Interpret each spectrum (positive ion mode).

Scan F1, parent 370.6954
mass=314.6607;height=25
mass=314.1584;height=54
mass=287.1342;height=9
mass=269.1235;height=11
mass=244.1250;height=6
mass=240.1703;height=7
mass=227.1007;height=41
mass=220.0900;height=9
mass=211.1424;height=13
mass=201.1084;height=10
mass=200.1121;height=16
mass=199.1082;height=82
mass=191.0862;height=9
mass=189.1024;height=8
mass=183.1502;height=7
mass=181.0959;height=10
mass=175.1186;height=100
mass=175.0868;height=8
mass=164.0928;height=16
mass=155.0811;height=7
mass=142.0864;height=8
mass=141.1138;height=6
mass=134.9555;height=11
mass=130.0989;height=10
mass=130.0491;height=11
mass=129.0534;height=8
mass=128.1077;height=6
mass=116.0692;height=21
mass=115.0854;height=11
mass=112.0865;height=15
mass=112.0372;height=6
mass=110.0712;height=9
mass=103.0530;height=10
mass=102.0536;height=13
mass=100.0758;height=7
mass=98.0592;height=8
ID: Small ions: 116.0692 C5H10NO2+, 115.0854 C5H11N2O+, 102.0536 C4H8NO2+. tR 3.3 min.

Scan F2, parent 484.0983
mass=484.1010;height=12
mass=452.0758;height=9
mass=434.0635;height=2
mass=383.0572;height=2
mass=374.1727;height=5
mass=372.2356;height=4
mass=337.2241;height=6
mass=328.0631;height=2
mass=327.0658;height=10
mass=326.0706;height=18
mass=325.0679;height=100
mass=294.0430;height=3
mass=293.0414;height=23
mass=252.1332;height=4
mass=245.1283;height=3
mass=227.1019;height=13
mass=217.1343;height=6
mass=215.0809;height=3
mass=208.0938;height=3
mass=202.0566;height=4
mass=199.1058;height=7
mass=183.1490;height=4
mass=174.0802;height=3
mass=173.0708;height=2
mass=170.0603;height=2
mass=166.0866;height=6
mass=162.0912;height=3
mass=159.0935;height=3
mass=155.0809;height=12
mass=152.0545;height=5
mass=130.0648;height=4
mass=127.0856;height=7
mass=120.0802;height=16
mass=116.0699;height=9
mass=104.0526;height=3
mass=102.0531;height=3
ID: Small ions: 116.0699 C5H10NO2+. Tentative formulas, best first: C15H22N3O15+ 0.08. tR 4.5 min.

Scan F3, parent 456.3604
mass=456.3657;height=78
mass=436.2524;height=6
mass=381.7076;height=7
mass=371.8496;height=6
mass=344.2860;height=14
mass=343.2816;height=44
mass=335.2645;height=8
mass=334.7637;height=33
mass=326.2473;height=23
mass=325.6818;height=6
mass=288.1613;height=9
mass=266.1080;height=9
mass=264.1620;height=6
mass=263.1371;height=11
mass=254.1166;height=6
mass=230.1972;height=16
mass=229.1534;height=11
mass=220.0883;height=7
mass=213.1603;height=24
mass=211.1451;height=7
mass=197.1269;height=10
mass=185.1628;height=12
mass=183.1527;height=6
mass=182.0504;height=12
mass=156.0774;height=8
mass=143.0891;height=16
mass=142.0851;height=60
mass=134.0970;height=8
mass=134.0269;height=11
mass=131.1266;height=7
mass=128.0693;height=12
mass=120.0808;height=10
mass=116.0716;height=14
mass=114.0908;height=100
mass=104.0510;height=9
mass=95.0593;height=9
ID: Small ions: 131.1266 C5H15N4+, 116.0716 C5H10NO2+. tR 4.9 min.

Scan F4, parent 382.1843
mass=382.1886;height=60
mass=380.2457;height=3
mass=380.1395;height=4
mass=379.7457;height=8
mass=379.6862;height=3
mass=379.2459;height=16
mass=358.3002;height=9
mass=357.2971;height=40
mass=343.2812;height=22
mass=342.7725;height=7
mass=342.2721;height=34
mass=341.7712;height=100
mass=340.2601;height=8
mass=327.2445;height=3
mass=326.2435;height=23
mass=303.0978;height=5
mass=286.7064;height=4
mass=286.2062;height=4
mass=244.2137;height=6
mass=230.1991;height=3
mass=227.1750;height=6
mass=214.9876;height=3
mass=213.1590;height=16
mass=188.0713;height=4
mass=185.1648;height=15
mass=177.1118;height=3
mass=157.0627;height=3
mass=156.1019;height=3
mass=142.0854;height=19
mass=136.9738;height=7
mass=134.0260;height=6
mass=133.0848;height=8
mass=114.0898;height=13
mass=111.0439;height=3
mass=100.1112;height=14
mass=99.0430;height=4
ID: Tentative composition C19H28NO7+. This scan alone may not settle the call. Much of the strong signal is not assigned to this ion. tR 5.3 min.

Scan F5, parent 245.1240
mass=229.1213;height=4
mass=220.0919;height=4
mass=215.1082;height=5
mass=204.0970;height=4
mass=202.0739;height=4
mass=194.0971;height=4
mass=187.1207;height=4 (C12H15N2+ loss of C2H2O2)
mass=173.0633;height=8
mass=165.0677;height=5 (C13H9+ loss of CH8N2O2)
mass=158.0301;height=6
mass=157.0638;height=22 (C11H9O+ loss of C3H8N2O)
mass=154.0745;height=5
mass=146.0261;height=4
mass=143.0872;height=10
mass=142.0935;height=4
mass=132.0533;height=11
mass=131.0485;height=100 (C9H7O+)
mass=130.0654;height=7 (C9H8N+)
mass=129.0670;height=12
mass=128.0636;height=5
mass=123.0798;height=5 (C8H11O+)
mass=122.0826;height=6
mass=121.0715;height=4
mass=120.0800;height=24 (C8H10N+)
mass=117.0681;height=12 (C9H9+)
mass=115.0511;height=8 (C4H7N2O2+)
mass=114.1007;height=4
mass=110.0582;height=6 (C6H8NO+)
mass=106.0640;height=8 (C7H8N+)
mass=105.0327;height=4 (C7H5O+)
mass=104.0558;height=16
mass=103.0527;height=74 (C8H7+)
mass=100.0192;height=4
mass=98.0729;height=8
mass=98.0579;height=9 (C5H8NO+)
mass=95.0836;height=11 (C7H11+)
ID: Tentative composition C14H17N2O2+. This scan alone may not settle the call. tR 5.4 min.

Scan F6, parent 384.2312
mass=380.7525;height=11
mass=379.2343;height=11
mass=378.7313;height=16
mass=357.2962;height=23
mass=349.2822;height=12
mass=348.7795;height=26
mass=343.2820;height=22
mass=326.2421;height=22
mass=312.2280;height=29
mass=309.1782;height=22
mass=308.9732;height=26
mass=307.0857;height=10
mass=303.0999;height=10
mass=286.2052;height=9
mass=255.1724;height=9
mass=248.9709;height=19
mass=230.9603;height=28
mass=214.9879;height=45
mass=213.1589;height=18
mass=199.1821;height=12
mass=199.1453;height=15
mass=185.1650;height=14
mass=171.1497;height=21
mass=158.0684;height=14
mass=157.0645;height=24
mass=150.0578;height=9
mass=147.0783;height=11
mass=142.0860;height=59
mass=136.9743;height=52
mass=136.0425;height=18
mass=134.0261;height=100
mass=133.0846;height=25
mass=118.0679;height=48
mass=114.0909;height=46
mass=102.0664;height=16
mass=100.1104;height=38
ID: Small ions: 100.1104 C6H14N+. tR 5.6 min.

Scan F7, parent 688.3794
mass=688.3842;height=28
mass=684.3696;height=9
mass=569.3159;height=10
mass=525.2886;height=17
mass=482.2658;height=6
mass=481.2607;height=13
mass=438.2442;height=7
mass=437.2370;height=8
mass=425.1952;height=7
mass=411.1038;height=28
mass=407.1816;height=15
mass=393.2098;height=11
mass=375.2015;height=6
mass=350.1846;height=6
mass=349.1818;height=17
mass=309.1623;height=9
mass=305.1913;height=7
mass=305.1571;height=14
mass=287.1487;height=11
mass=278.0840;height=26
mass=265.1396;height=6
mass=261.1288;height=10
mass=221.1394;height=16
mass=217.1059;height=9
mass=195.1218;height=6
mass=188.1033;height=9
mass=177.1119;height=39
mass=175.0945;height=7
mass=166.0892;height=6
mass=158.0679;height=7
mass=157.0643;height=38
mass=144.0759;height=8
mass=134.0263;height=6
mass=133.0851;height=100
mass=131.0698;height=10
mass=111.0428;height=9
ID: Tentative formulas, best first: C41H54NO8+ 0.08. tR 6.0 min.

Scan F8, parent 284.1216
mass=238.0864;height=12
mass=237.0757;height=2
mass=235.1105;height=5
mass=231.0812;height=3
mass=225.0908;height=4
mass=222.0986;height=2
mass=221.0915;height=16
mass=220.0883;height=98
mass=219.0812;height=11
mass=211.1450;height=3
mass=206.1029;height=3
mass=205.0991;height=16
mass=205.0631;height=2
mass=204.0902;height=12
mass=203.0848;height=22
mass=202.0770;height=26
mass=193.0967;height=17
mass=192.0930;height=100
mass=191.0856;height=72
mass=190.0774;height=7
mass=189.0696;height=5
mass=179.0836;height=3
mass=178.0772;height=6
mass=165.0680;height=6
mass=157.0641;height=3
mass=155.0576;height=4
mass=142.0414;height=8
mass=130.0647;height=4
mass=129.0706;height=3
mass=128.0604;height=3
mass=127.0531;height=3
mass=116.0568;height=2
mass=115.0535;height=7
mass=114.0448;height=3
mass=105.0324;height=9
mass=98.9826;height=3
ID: Probably not a sample metabolite as such: calcium adduct ion, CaC12H24N2OS+. tR 6.5 min.

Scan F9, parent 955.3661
mass=953.4752;height=4
mass=890.4965;height=3
mass=769.2206;height=2
mass=686.9117;height=3
mass=670.3317;height=3
mass=641.1406;height=3
mass=506.3522;height=3
mass=494.1468;height=3
mass=491.1906;height=4
mass=490.1852;height=22
mass=489.2945;height=3
mass=489.1842;height=100
mass=486.1693;height=3
mass=483.7481;height=3
mass=473.1570;height=3
mass=449.1971;height=3
mass=448.8661;height=2
mass=429.1722;height=4
mass=408.0739;height=3
mass=375.2000;height=2
mass=353.2206;height=3
mass=330.1298;height=2
mass=314.0645;height=2
mass=221.1383;height=5
mass=183.0808;height=13 (C13H11O+)
mass=177.1117;height=2
mass=175.0966;height=6
mass=172.0783;height=3
mass=166.0894;height=5
mass=155.0863;height=3
mass=147.0808;height=5 (C10H11O+)
mass=136.0949;height=3
mass=133.0854;height=11
mass=131.0700;height=3
mass=129.0878;height=3
mass=111.0405;height=3
ID: Tentative composition C44H60N4NaO18+. This ion alone may not settle the call. tR 6.7 min.

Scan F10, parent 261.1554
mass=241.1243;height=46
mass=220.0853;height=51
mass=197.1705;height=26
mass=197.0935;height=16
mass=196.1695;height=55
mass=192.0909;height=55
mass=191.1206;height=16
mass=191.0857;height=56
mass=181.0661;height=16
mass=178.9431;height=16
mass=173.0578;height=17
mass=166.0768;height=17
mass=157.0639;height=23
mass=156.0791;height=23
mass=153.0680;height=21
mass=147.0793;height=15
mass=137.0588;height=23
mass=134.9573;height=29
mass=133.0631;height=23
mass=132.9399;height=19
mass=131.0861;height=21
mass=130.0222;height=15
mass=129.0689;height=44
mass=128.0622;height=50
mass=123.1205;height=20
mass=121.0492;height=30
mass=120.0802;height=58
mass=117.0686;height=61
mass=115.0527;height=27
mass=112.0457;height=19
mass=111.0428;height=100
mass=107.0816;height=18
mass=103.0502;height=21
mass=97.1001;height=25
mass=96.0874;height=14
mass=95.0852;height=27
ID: Small ions: 97.1001 C7H13+. tR 6.9 min.

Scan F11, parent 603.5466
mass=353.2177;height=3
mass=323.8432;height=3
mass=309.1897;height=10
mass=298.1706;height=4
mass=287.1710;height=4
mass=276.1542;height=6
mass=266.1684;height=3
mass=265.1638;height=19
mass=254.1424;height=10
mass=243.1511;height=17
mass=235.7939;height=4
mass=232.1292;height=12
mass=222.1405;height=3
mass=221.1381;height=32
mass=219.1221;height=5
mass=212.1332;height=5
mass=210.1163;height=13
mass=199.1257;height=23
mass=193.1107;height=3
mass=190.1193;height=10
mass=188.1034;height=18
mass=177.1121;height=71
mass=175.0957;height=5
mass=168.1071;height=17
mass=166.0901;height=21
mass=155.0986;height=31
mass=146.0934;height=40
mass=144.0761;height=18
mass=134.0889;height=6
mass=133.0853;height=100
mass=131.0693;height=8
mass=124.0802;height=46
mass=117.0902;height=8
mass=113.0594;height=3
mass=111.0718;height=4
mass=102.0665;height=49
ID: Tentative formulas, best first: C36H76O4P+ 0.28. tR 7.4 min.

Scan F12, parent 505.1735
mass=489.1554;height=11
mass=488.1529;height=27 (C28H26NO5S+ loss of NH3)
mass=446.1045;height=4 (C25H20NO5S+ loss of C3H9N)
mass=428.1312;height=7 (C26H22NO3S+ loss of C2H7NO2)
mass=254.1400;height=4
mass=252.0513;height=12
mass=251.0481;height=83
mass=244.0498;height=4
mass=243.0477;height=19 (C14H11O2S+)
mass=239.1067;height=6
mass=235.0311;height=8
mass=226.0861;height=4
mass=221.1377;height=5
mass=221.0925;height=6
mass=217.0186;height=7
mass=216.0111;height=8 (C11H6NO2S+)
mass=207.0568;height=7 (C10H11N2OS+)
mass=206.0456;height=12
mass=205.0429;height=100 (C10H9N2OS+)
mass=204.0658;height=4
mass=190.0332;height=8 (C10H8NOS+)
mass=189.0252;height=4
mass=188.1032;height=7
mass=178.0312;height=16 (C9H8NOS+)
mass=177.1124;height=21
mass=174.0780;height=6
mass=172.0623;height=4
mass=166.0896;height=8 (C6H16NO2S+)
mass=155.0983;height=11
mass=146.0934;height=21
mass=146.0603;height=11 (C9H8NO+)
mass=144.0761;height=7
mass=133.0849;height=51
mass=124.0800;height=32
mass=111.0715;height=7
mass=102.0664;height=52
ID: Ion C28H29N2O5S+, likely [M+H]+ of C28H28N2O5S; structure open. This scan alone may not settle the call. tR 7.7 min.

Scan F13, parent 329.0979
mass=329.1021;height=100 (C18H17O6+ (precursor))
mass=301.0632;height=7
mass=300.0595;height=24
mass=299.0561;height=80 (C16H11O6+ loss of C2H6)
mass=298.1304;height=41
mass=297.0349;height=11
mass=296.0674;height=11
mass=286.0778;height=7
mass=285.0764;height=30 (C16H13O5+ loss of C2H4O)
mass=283.0538;height=17
mass=280.1247;height=8
mass=278.0561;height=10
mass=271.0578;height=8 (C15H11O5+ loss of C3H6O)
mass=269.0424;height=8 (C15H9O5+ loss of C3H8O)
mass=268.1192;height=19
mass=268.0728;height=16
mass=267.0659;height=21 (C16H11O4+ loss of C2H6O2)
mass=259.1139;height=12
mass=259.0360;height=7
mass=256.0376;height=17
mass=240.0733;height=13
mass=239.0720;height=11
mass=238.1100;height=16
mass=227.1082;height=17
mass=222.1160;height=8
mass=209.1109;height=7
mass=208.0977;height=8
mass=200.0607;height=8
mass=197.0601;height=7 (C13H9O2+)
mass=197.0433;height=7 (C9H9O5+)
mass=168.9163;height=7
mass=165.0664;height=9
mass=155.0843;height=8 (C12H11+)
mass=146.0267;height=9
mass=134.9797;height=7
mass=105.0681;height=11 (C8H9+)
ID: Tentative composition C18H17O6+. tR 7.7 min.
Possible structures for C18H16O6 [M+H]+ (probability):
- 4'-Hydroxy-5,6,7-trimethoxyflavone, COc1cc2oc(-c3ccc(O)cc3)cc(=O)c2c(OC)c1OC (0.10)
- 5-hydroxy-2,6,7-trimethoxy-3-phenylchromen-4-one, COc1cc2oc(OC)c(-c3ccccc3)c(=O)c2c(O)c1OC (0.03)
- none of these (0.87)

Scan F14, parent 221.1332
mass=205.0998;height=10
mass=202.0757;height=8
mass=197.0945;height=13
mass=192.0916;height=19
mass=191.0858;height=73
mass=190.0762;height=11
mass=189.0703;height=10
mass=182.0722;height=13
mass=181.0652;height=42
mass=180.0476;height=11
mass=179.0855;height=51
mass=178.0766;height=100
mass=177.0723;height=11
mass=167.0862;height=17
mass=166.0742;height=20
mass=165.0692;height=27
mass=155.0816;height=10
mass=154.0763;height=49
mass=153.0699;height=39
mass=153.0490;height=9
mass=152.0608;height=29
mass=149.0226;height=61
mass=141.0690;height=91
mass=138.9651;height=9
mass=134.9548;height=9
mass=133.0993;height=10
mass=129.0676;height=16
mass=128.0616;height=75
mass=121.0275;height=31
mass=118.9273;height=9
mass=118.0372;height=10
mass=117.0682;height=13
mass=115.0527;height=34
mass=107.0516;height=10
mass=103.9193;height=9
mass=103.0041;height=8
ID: Precursor loses C3H6 to 179.0855, C5H8 to 153.0699. Tentative formulas, best first: C17H17+ 0.47. tR 8.1 min.

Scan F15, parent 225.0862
mass=210.0687;height=10
mass=204.0912;height=5
mass=202.0775;height=6
mass=197.0959;height=7 (C14H13O+ loss of CO)
mass=192.0896;height=7
mass=191.0856;height=8
mass=182.0720;height=38
mass=181.0635;height=37 (C13H9O+ loss of C2H4O)
mass=180.0888;height=7
mass=179.0862;height=67 (C14H11+ loss of CH2O2)
mass=178.0775;height=100
mass=177.0683;height=6 (C14H9+ loss of CH4O2)
mass=167.0830;height=5
mass=166.0785;height=13
mass=165.0689;height=22 (C13H9+ loss of C2H4O2)
mass=161.1125;height=5
mass=155.0806;height=5
mass=155.0602;height=10
mass=154.0771;height=34
mass=153.0682;height=43 (C12H9+ loss of C3H4O2)
mass=152.0634;height=11
mass=151.0533;height=5 (C12H7+ loss of C3H6O2)
mass=149.0211;height=12
mass=147.0428;height=10 (C9H7O2+ loss of C6H6)
mass=145.0672;height=6
mass=141.0686;height=47 (C11H9+ loss of C4H4O2)
mass=129.0682;height=15 (C10H9+ loss of C5H4O2)
mass=128.0612;height=25
mass=121.0278;height=15 (C7H5O2+)
mass=118.9471;height=11
mass=117.0677;height=8 (C9H9+)
mass=115.0546;height=14 (C9H7+)
mass=112.1101;height=5
mass=103.0530;height=11 (C8H7+)
mass=96.9952;height=5
mass=95.0515;height=6
ID: Ion C15H13O2+, likely [M+H]+ of C15H12O2; structure open. tR 8.2 min.

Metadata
Organism: Photorhabdus or Xenorhabdus
Instrument: impact
Study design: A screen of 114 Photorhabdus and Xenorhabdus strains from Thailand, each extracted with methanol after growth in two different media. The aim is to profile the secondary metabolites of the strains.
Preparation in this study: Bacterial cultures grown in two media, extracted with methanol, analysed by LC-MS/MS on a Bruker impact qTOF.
Method: Bruker impact qTOF LC-MS/MS
Extract: methanol
Material: bacterial culture extract
Title: PhotoXeno Thai screen
Keywords: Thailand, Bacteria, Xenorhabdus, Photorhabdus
